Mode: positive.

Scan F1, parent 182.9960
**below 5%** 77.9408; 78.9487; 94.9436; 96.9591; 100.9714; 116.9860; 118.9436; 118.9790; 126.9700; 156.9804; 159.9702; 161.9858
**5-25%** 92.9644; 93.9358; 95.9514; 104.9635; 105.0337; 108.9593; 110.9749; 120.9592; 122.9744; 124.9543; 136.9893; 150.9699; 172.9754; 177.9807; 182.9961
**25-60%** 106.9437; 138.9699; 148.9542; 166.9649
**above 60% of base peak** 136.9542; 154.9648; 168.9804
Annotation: Reads as inorganic or metal-containing ion.

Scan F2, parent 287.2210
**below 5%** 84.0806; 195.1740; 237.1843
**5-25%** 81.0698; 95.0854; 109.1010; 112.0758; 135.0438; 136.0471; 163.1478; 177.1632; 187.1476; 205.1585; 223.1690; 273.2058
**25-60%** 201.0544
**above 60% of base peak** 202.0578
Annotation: Ion formula probably C16H31O4+.

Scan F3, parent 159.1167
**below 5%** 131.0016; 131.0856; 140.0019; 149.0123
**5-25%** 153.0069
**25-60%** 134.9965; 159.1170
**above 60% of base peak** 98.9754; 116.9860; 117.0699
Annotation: Neutral losses: C3H6 to 117.0699. Low-mass fragments fit 117.0699 C9H9+.
